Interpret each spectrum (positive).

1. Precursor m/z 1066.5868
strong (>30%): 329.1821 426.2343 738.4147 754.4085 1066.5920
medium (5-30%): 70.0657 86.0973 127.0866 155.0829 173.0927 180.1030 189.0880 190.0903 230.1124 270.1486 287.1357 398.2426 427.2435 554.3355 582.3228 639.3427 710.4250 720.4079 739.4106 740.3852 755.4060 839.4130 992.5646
By mass alone: 173.0927 C7H13N2O3+, 86.0973 C5H12N+, 70.0657 C4H8N+. No formula scored well. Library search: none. Retention time: 3.6 min.

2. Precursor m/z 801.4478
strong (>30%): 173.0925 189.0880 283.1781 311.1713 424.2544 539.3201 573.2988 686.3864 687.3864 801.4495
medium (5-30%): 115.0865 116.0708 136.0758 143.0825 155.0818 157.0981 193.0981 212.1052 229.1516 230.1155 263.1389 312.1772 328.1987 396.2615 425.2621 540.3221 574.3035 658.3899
By mass alone: 173.0925 C7H13N2O3+, 116.0708 C5H10NO2+, 115.0865 C5H11N2O+. No formula scored well. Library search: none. Retention time: 3.6 min.

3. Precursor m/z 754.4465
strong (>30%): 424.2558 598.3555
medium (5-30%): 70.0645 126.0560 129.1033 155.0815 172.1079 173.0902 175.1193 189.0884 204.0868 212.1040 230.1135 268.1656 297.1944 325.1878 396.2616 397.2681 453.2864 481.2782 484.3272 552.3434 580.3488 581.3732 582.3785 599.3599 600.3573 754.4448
By mass alone: 172.1079 C7H14N3O2+, 129.1033 C6H13N2O+, 126.0560 C6H8NO2+. No formula scored well. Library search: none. Retention time: 3.7 min.

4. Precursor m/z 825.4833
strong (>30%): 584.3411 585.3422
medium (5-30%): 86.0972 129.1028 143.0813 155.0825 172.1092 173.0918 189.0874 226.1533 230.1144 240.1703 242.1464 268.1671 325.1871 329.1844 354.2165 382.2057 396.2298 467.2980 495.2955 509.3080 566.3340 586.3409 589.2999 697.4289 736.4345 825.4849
By mass alone: 173.0918 C7H13N2O3+, 143.0813 C6H11N2O2+, 129.1028 C6H13N2O+, 86.0972 C5H12N+. No formula scored well. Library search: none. Retention time: 3.8 min.

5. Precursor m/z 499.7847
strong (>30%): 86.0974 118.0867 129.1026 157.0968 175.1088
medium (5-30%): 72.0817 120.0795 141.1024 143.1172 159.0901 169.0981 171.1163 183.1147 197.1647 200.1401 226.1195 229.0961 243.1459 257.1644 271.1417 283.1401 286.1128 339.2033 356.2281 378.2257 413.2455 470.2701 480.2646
By mass alone: 118.0867 C5H12NO2+, 86.0974 C5H12N+, 72.0817 C4H10N+. No formula scored well. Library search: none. Retention time: 3.8 min.

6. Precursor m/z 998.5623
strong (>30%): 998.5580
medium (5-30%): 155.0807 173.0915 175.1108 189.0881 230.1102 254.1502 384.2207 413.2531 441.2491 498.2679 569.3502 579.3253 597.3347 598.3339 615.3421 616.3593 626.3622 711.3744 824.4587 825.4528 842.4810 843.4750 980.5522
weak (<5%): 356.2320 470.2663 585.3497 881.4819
Losses from the precursor: H2O to 980.5522. No formula scored well. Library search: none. Retention time: 3.8 min.

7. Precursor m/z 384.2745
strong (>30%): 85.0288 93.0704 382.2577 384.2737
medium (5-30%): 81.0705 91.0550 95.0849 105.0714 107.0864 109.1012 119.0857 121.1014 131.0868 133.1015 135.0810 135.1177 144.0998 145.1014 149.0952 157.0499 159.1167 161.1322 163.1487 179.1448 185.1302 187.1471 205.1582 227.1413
Tentative composition C21H38NO5+. Retention time: 4.8 min.
Annotated peaks: m/z 81.0705 C6H9+ | m/z 85.0288 C4H5O2+ | m/z 91.0550 C7H7+ | m/z 93.0704 C7H9+ | m/z 95.0849 C7H11+ | m/z 107.0864 C8H11+ | m/z 109.1012 C8H13+ | m/z 119.0857 C9H11+ | m/z 121.1014 C9H13+ | m/z 131.0868 C10H11+ | m/z 133.1015 C10H13+ | m/z 135.0810 C9H11O+ | m/z 135.1177 C10H15+ | m/z 145.1014 C11H13+ | m/z 157.0499 C7H9O4+ | m/z 159.1167 C12H15+ | m/z 161.1322 C12H17+ | m/z 163.1487 C12H19+ | m/z 384.2737 C21H38NO5+ (precursor)

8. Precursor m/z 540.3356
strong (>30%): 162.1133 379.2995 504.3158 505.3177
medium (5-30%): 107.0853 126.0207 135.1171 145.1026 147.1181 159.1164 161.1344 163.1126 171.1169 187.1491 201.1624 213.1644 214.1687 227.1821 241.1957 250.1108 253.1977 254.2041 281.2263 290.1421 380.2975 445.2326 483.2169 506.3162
Tentative composition C29H50NO6S+. Retention time: 5.2 min.
Annotated peaks: m/z 107.0853 C8H11+ | m/z 135.1171 C10H15+ | m/z 145.1026 C11H13+ | m/z 147.1181 C11H15+ | m/z 159.1164 C12H15+ | m/z 162.1133 C7H16NO3+ | m/z 163.1126 C11H15O+ | m/z 171.1169 C13H15+ | m/z 187.1491 C14H19+ | m/z 213.1644 C16H21+ | m/z 241.1957 C18H25+ | m/z 250.1108 C10H20NO4S+ | m/z 281.2263 C21H29+ | m/z 290.1421 C13H24NO4S+ | m/z 379.2995 C27H39O+ | m/z 504.3158 C29H46NO4S+ (2 H2O lost)

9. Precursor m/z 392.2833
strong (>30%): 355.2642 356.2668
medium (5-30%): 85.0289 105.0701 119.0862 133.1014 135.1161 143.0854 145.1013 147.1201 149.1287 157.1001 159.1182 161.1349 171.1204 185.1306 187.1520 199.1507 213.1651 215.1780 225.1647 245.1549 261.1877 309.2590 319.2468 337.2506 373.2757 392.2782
By mass alone: 149.1287 C6H17N2O2+, 145.1013 C11H13+, 143.0854 C11H11+, 133.1014 C10H13+, 119.0862 C9H11+, 105.0701 C8H9+, 85.0289 C4H5O2+. No formula scored well. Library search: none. Retention time: 5.9 min.

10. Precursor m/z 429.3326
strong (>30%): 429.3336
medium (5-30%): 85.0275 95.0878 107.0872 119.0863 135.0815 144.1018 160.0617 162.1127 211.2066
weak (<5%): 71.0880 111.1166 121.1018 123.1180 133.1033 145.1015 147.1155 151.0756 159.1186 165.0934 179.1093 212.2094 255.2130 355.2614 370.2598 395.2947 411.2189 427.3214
C23H45N2O5+; most likely C23H44N2O5 as [M+H]+. No structure assigned. A better scan would help confirm this. Retention time: 5.9 min.
Annotated peaks: m/z 111.1166 C8H15+ | m/z 119.0863 C9H11+ | m/z 121.1018 C9H13+ | m/z 123.1180 C9H15+ | m/z 135.0815 C9H11O+ | m/z 144.1018 C7H14NO2+ | m/z 145.1015 C11H13+ | m/z 151.0756 C9H11O2+ | m/z 160.0617 C6H10NO4+ | m/z 162.1127 C7H16NO3+ | m/z 211.2066 C14H27O+ | m/z 355.2614 C19H35N2O4+ (C4H10O lost) | m/z 370.2598 C20H36NO5+ (C3H9N lost) | m/z 429.3336 C23H45N2O5+ (precursor)
Candidates for C23H44N2O5 [M+H]+, with the chance of each: CCCCCCCCCCCCCC(=O)NCC(=O)OC(CC(=O)[O-])C[N+](C)(C)C (in silico), p=0.18 | not listed, p=0.82

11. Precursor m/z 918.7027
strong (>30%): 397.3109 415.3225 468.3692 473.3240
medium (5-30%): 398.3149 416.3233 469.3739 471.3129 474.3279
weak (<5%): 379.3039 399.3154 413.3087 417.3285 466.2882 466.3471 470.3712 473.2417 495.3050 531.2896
Likely trihydroxycholestanoic acid, CC(CCCC(C)C1CCC2C3C(O)CC4CC(O)CCC4(C)C3CC(O)C12C)C(=O)O or a close isomer (C27H46O5, [2M+NH4]+). Class: Steroids and steroid derivatives. This ion alone may not settle the call. Retention time: 6.2 min.
Annotated peaks: m/z 397.3109 C27H41O2+ | m/z 415.3225 C27H43O3+ | m/z 468.3692 C27H50NO5+ | m/z 471.3129 C29H43O5+ | m/z 473.3240 C36H41+

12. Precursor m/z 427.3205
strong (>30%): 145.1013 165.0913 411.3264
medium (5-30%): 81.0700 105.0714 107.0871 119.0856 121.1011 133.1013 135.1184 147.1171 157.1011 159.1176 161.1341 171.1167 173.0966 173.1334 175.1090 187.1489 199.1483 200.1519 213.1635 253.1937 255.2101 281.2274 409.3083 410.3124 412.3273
By mass alone: 173.1334 C13H17+, 171.1167 C13H15+, 159.1176 C12H15+, 157.1011 C12H13+, 147.1171 C11H15+, 145.1013 C11H13+, 133.1013 C10H13+, 121.1011 C9H13+, 119.0856 C9H11+, 81.0700 C6H9+. Candidate ion formulas, none certain: C26H44NaO3+ (79% of fragment height). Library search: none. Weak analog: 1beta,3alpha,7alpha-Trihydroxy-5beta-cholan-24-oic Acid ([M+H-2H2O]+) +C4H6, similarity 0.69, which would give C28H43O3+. Retention time: 6.3 min.

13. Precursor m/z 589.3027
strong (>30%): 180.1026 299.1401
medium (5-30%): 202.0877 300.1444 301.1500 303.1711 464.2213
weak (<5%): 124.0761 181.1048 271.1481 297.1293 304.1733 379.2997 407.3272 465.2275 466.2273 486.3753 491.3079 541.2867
[M+H]+ of C33H40N4O6; a weak lead is C=CC1=C(C)C(Cc2[nH]c(Cc3[nH]c(C=C4NC(=O)C(C)=C4CC)c(C)c3CCC(=O)O)c(CCC(=O)O)c2C)NC1=O or something close to it. Retention time: 6.7 min.
Annotated peaks: m/z 180.1026 C10H14NO2+ | m/z 202.0877 C12H12NO2+ | m/z 299.1401 C17H19N2O3+ | m/z 303.1711 C17H23N2O3+

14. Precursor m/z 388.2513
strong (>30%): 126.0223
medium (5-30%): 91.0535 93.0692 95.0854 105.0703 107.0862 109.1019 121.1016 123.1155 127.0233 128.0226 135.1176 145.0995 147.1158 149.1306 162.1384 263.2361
Probably FA 18:2 amide of taurine, C20H37NO4S, as [M+H]+. Retention time: 6.8 min.
Annotated peaks: m/z 93.0692 C7H9+ | m/z 95.0854 C7H11+ | m/z 105.0703 C8H9+ | m/z 107.0862 C8H11+ | m/z 109.1019 C8H13+ | m/z 121.1016 C9H13+ | m/z 126.0223 C2H8NO3S+ | m/z 135.1176 C10H15+

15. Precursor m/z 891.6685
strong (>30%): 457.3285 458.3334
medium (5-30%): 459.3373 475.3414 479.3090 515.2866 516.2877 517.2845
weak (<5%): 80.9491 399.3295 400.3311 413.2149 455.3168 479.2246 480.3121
C54H92NaO8+; most likely C27H46O4 as [2M+Na]+. No structure assigned. This ion alone may not settle the call. Retention time: 7.0 min.
Annotated peaks: m/z 457.3285 C27H46NaO4+

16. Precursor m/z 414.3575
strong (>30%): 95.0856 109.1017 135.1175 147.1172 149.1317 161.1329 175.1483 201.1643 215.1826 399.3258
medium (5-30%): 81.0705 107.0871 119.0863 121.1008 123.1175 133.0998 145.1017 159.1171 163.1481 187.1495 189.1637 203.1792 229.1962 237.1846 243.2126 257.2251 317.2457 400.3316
Tentative composition C24H48NO4+. A better scan would help confirm this. Retention time: 7.0 min.
Annotated peaks: m/z 81.0705 C6H9+ | m/z 95.0856 C7H11+ | m/z 109.1017 C8H13+ | m/z 119.0863 C9H11+ | m/z 121.1008 C9H13+ | m/z 123.1175 C9H15+ | m/z 135.1175 C10H15+ | m/z 145.1017 C11H13+ | m/z 147.1172 C11H15+ | m/z 159.1171 C12H15+ | m/z 161.1329 C12H17+ | m/z 163.1481 C12H19+ | m/z 175.1483 C13H19+ | m/z 187.1495 C14H19+ | m/z 189.1637 C14H21+ | m/z 201.1643 C15H21+ | m/z 203.1792 C15H23+

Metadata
Species: Acinonyx jubatus
Instrument: maXis
Preparation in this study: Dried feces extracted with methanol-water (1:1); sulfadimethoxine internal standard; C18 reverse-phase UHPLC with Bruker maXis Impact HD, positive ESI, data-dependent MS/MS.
Health: healthy
Time: DAY 18
Method: C18 positive ESI maXis
Material: feces
Dataset: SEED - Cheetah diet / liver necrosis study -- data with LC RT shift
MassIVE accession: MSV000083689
